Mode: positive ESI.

{"title": 1, "pepmass": 509.3679, "mz": [55.0550, 57.0707, 67.0550, 69.0706, 81.0704, 83.0861, 85.0290, 85.0654, 93.0702, 95.0860, 97.1016, 107.0859, 109.1014, 111.1171, 123.1170, 125.1328, 137.1321, 149.1324, 151.1477, 275.2727, 293.2837, 311.2940], "intensity": [20, 14, 30, 68, 100, 37, 15, 16, 17, 96, 20, 23, 59, 24, 39, 19, 28, 24, 14, 18, 54, 20], "label": ["C4H7+", "C4H9+", "C5H7+", "C5H9+", "C6H9+", "C6H11+", "C4H5O2+", "C5H9O+", "C7H9+", "C7H11+", "C7H13+", "C8H11+", "C8H13+", "C8H15+", "C9H15+", "C9H17+", "C10H17+", "C11H17+", "C11H19+", "C20H35+", "", "C20H39O2+"]}
Ion formula probably C26H53O9+. Confidence 0.58. CE 27.5.

{"title": 2, "pepmass": 509.3102, "mz": [55.0551, 67.0549, 79.0548, 81.0341, 81.0705, 83.0861, 91.0547, 93.0703, 95.0496, 95.0860, 97.1016, 105.0702, 107.0495, 107.0858, 109.1015, 121.0648, 121.1011, 125.0962, 367.2262, 385.2366, 459.2739, 477.2845], "intensity": [60, 75, 78, 43, 100, 36, 60, 88, 55, 49, 50, 46, 43, 56, 34, 38, 40, 41, 49, 47, 81, 74], "label": ["C4H7+", "C5H7+", "C6H7+", "C5H5O+", "C6H9+", "C6H11+", "C7H7+", "C7H9+", "C6H7O+", "C7H11+", "C7H13+", "C8H9+", "C7H7O+", "C8H11+", "C8H13+", "C8H9O+", "C9H13+", "C8H13O+", "", "", "C27H39O6+ (CH6O2 lost)", "C27H41O7+ (CH4O lost)"]}
Ion formula probably C28H45O8+. Confidence 0.78. CE 27.5.

{"title": 3, "pepmass": 509.2739, "mz": [55.0550, 67.0549, 79.0548, 81.0341, 81.0705, 83.0861, 85.0290, 91.0547, 93.0704, 95.0496, 95.0860, 99.0080, 105.0702, 107.0859, 109.1014, 119.0857, 133.1012, 161.0960, 193.1223, 211.1327, 225.1120, 509.2733], "intensity": [23, 31, 29, 41, 38, 21, 20, 35, 27, 19, 13, 12, 30, 13, 11, 21, 36, 13, 34, 52, 12, 100], "label": ["C4H7+", "C5H7+", "C6H7+", "C5H5O+", "C6H9+", "C6H11+", "C4H5O2+", "C7H7+", "C7H9+", "C6H7O+", "C7H11+", "C4H3O3+", "C8H9+", "C8H11+", "C8H13+", "C9H11+", "C10H13+", "C11H13O+", "C12H17O2+", "C12H19O3+", "C12H17O4+", "C27H41O9+ (precursor)"]}
Ion formula probably C27H41O9+. Confidence 0.79. CE 27.5.

{"title": 4, "pepmass": 509.2605, "mz": [67.0549, 69.0706, 79.0548, 81.0340, 81.0704, 91.0547, 93.0703, 95.0860, 105.0702, 107.0858, 109.1013, 119.0856, 121.1012, 123.1168, 127.0390, 147.1166, 165.0908, 165.1272, 183.1376, 229.1431, 337.1638, 355.1743], "intensity": [31, 32, 21, 29, 100, 25, 23, 44, 42, 31, 23, 35, 35, 44, 29, 88, 46, 55, 20, 65, 40, 33], "label": ["C5H7+", "C5H9+", "C6H7+", "C5H5O+", "C6H9+", "C7H7+", "C7H9+", "C7H11+", "C8H9+", "C8H11+", "C8H13+", "C9H11+", "C9H13+", "C9H15+", "C6H7O3+", "C11H15+", "C10H13O2+", "C11H17O+", "C11H19O2+", "C12H21O4+", "", ""]}
Ion formula probably C24H37N4O8+. Confidence 0.60. CE 27.5.

{"title": 5, "pepmass": 509.2169, "mz": [81.0704, 91.0548, 105.0703, 119.0495, 129.0699, 137.0596, 151.0752, 161.0596, 161.0959, 163.0753, 175.0753, 189.0908, 195.1013, 207.1014, 265.0856, 285.1121, 297.1122, 311.1277, 337.1426, 355.1543, 479.2063, 509.2194], "intensity": [9, 11, 9, 6, 8, 71, 28, 100, 25, 9, 16, 55, 15, 69, 7, 8, 15, 13, 10, 10, 9, 7], "label": ["C6H9+", "C7H7+", "C8H9+", "C8H7O+", "C10H9+", "C8H9O2+", "C9H11O2+", "C10H9O2+", "C11H13O+", "C10H11O2+", "C11H11O2+", "C12H13O2+", "C11H15O3+", "C12H15O3+", "C17H13O3+", "C17H17O4+", "C18H17O4+", "C19H19O4+", "C21H21O4+", "C21H23O5+", "C28H31O7+ (CH2O lost)", "C29H33O8+ (precursor)"]}
C29H33O8+; most likely C29H32O8 as [M+H]+. No structure assigned. Confidence 0.82. CE 27.5.

{"title": 6, "pepmass": 507.3315, "mz": [67.0550, 81.0705, 93.0703, 95.0860, 109.1014, 119.0857, 123.1170, 137.0960, 165.0909, 205.1219], "intensity": [4, 5, 2, 4, 7, 3, 3, 12, 100, 4], "label": ["", "C6H9+", "", "C7H11+", "C8H13+", "", "", "C9H13O+", "C10H13O2+", ""]}
Ion formula probably C29H47O7+. Likely class: Prenol lipids. Confidence 0.87. CE 27.5.

{"title": 7, "pepmass": 507.2948, "mz": [55.0550, 67.0549, 69.0706, 79.0548, 81.0341, 81.0704, 83.0861, 91.0547, 93.0703, 95.0496, 95.0859, 105.0702, 107.0493, 107.0859, 109.1014, 119.0856, 131.0855, 193.1220, 211.1325, 223.1325, 489.2838, 507.2948], "intensity": [27, 57, 20, 48, 41, 64, 21, 48, 41, 35, 27, 33, 24, 24, 22, 27, 22, 27, 34, 61, 25, 100], "label": ["C4H7+", "C5H7+", "C5H9+", "C6H7+", "C5H5O+", "C6H9+", "C6H11+", "C7H7+", "C7H9+", "C6H7O+", "C7H11+", "C8H9+", "C7H7O+", "C8H11+", "C8H13+", "C9H11+", "C10H11+", "C12H17O2+", "C12H19O3+", "C13H19O3+", "C28H41O7+ (H2O lost)", "C28H43O8+ (precursor)"]}
Ion formula probably C28H43O8+. Confidence 0.81. CE 27.5.

{"title": 8, "pepmass": 507.2798, "mz": [69.0342, 69.0707, 79.0549, 81.0704, 83.0861, 85.0290, 93.0703, 95.0861, 97.0288, 99.0809, 105.0703, 107.0859, 109.1014, 111.0807, 121.1013, 127.0391, 135.1168, 137.0597, 177.1638, 195.1745, 213.1849, 345.1326], "intensity": [13, 10, 9, 17, 9, 25, 14, 25, 15, 17, 8, 30, 9, 9, 45, 9, 11, 19, 100, 22, 50, 15], "label": ["C4H5O+", "C5H9+", "C6H7+", "C6H9+", "C6H11+", "C4H5O2+", "C7H9+", "C7H11+", "C5H5O2+", "C6H11O+", "C8H9+", "C8H11+", "C8H13+", "C7H11O+", "C9H13+", "C6H7O3+", "C10H15+", "C8H9O2+", "C13H21+", "C13H23O+", "C13H25O2+", ""]}
C24H43O11+; most likely C24H42O11 as [M+H]+. No structure assigned. Confidence 0.85. CE 27.5.

{"title": 9, "pepmass": 507.1131, "mz": [69.0342, 69.0706, 81.0341, 81.0705, 85.0290, 93.0703, 95.0860, 97.0288, 99.0444, 105.0701, 107.0858, 109.0287, 109.1014, 123.1169, 127.0390, 137.0596, 145.0493, 167.0705, 169.0493, 187.0601, 205.0703, 303.0495], "intensity": [41, 9, 19, 24, 43, 11, 15, 38, 13, 10, 12, 100, 13, 9, 65, 28, 19, 11, 12, 13, 20, 86], "label": ["C4H5O+", "C5H9+", "C5H5O+", "C6H9+", "C4H5O2+", "C7H9+", "C7H11+", "C5H5O2+", "C5H7O2+", "C8H9+", "C8H11+", "C6H5O2+", "C8H13+", "C9H15+", "C6H7O3+", "C8H9O2+", "C6H9O4+", "C9H11O3+", "C8H9O4+", "C8H11O5+", "C8H13O6+", "C15H11O7+"]}
Tentatively CC(=O)OC1C(Oc2c(-c3ccc(O)c(O)c3)oc3cc(O)cc(O)c3c2=O)OC(CO)C(O)C1O or a related isomer (C23H22O13, [M+H]+). Likely class: Flavonoids. Confidence 0.51. CE 27.5.

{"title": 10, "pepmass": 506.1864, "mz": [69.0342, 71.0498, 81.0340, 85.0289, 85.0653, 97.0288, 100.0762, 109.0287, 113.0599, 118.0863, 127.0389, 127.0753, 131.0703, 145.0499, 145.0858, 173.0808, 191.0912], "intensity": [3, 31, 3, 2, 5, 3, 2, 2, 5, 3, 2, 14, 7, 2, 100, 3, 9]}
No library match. No confident formula. Low-mass fragments fit 145.0858 C7H13O3+, 131.0703 C6H11O3+, 127.0753 C7H11O2+. CE 27.5.

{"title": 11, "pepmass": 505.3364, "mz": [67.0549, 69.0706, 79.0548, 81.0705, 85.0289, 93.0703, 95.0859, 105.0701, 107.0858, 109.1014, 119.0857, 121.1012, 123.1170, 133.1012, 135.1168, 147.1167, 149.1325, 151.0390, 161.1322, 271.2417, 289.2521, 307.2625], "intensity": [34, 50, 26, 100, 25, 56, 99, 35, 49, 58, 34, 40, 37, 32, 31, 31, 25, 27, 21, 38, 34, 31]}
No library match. Candidate ion formulas, none certain: C26H49O9+ 0.74. Top candidate: [M+H]+ of C26H48O9. If C26H49O9+: fragments: 307.2625 C20H35O2+, 271.2417 C20H31+, 161.1322 C12H17+, 151.0390 C8H7O3+, 149.1325 C11H17+, 147.1167 C11H15+, 135.1168 C10H15+, 133.1012 C10H13+, 123.1170 C9H15+, 121.1012 C9H13+, 119.0857 C9H11+, 109.1014 C8H13+, 107.0858 C8H11+, 105.0701 C8H9+, 95.0859 C7H11+, 93.0703 C7H9+, 85.0289 C4H5O2+, 81.0705 C6H9+, 79.0548 C6H7+, 69.0706 C5H9+, 67.0549 C5H7+. CE 27.5.

{"title": 12, "pepmass": 505.2637, "mz": [55.0550, 69.0342, 73.0654, 79.0549, 81.0340, 81.0704, 85.0289, 93.0703, 95.0859, 97.0288, 99.0443, 101.0600, 105.0701, 107.0858, 119.0857, 127.0390, 137.0596, 147.1166, 165.0909, 217.1233, 235.1328, 259.1173], "intensity": [56, 44, 81, 23, 38, 49, 51, 48, 39, 89, 29, 100, 30, 35, 30, 57, 83, 36, 52, 32, 37, 43], "label": ["C4H7+", "C4H5O+", "C4H9O+", "C6H7+", "C5H5O+", "C6H9+", "C4H5O2+", "C7H9+", "C7H11+", "C5H5O2+", "C5H7O2+", "C5H9O2+", "C8H9+", "C8H11+", "C9H11+", "C6H7O3+", "C8H9O2+", "C11H15+", "C10H13O2+", "C14H17O2+", "C14H19O3+", "C12H19O6+"]}
C24H41O11+; most likely C24H40O11 as [M+H]+. No structure assigned. Confidence 0.84. CE 27.5.

{"title": 13, "pepmass": 505.2060, "mz": [69.0342, 69.0706, 81.0704, 85.0289, 93.0703, 95.0496, 95.0860, 103.0545, 105.0702, 107.0858, 109.1015, 123.1169, 131.0491, 133.1011, 137.0597, 147.0440, 161.0593, 163.0753, 167.0703, 191.0701, 195.1011, 221.0806], "intensity": [36, 22, 44, 19, 26, 19, 35, 44, 24, 26, 28, 22, 100, 28, 37, 19, 17, 58, 30, 20, 17, 17], "label": ["C4H5O+", "C5H9+", "C6H9+", "C4H5O2+", "C7H9+", "C6H7O+", "C7H11+", "C8H7+", "C8H9+", "C8H11+", "C8H13+", "C9H15+", "C9H7O+", "C10H13+", "C8H9O2+", "C9H7O2+", "C10H9O2+", "C10H11O2+", "C9H11O3+", "C11H11O3+", "C11H15O3+", "C12H13O4+"]}
Ion formula probably C26H33O10+. Confidence 0.66. CE 27.5.

{"title": 14, "pepmass": 504.4398, "mz": [55.0549, 57.0705, 67.0547, 69.0704, 71.0863, 79.0546, 81.0341, 81.0705, 83.0861, 91.0546, 93.0703, 95.0857, 109.1012, 119.0855, 121.1011, 135.1164, 147.1166, 189.1636, 193.1216, 219.1747, 459.3827, 504.4405], "intensity": [7, 8, 10, 9, 6, 8, 16, 14, 5, 6, 6, 12, 5, 5, 7, 5, 8, 7, 5, 5, 100, 12], "label": ["C4H7+", "C4H9+", "C5H7+", "C5H9+", "C5H11+", "C6H7+", "C5H5O+", "C6H9+", "C6H11+", "C7H7+", "C7H9+", "C7H11+", "C8H13+", "C9H11+", "C9H13+", "C10H15+", "C11H15+", "C14H21+", "C12H17O2+", "C15H23O+", "C30H51O3+ (C2H7N lost)", "C32H58NO3+ (precursor)"]}
Ion formula probably C32H58NO3+. Confidence 0.83. CE 27.5.

{"title": 15, "pepmass": 503.3720, "mz": [55.0550, 67.0549, 69.0706, 79.0548, 81.0340, 81.0704, 83.0860, 85.0654, 91.0546, 93.0703, 95.0497, 95.0859, 105.0701, 107.0857, 109.1012, 119.0856, 121.1013, 123.1168, 133.1010, 135.1167, 187.1329, 503.3732], "intensity": [20, 59, 13, 32, 9, 82, 11, 9, 24, 26, 7, 22, 17, 14, 10, 11, 14, 11, 13, 8, 7, 100], "label": ["C4H7+", "C5H7+", "C5H9+", "C6H7+", "C5H5O+", "C6H9+", "C6H11+", "C5H9O+", "C7H7+", "C7H9+", "C6H7O+", "C7H11+", "C8H9+", "C8H11+", "C8H13+", "C9H11+", "C9H13+", "C9H15+", "C10H13+", "C10H15+", "C10H19O3+", "C31H51O5+ (precursor)"]}
Ion formula probably C31H51O5+. Confidence 0.77. CE 27.5.

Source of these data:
Study organism: Quercus aliena var. acutiserrata
MS platform: Q Exactive
Data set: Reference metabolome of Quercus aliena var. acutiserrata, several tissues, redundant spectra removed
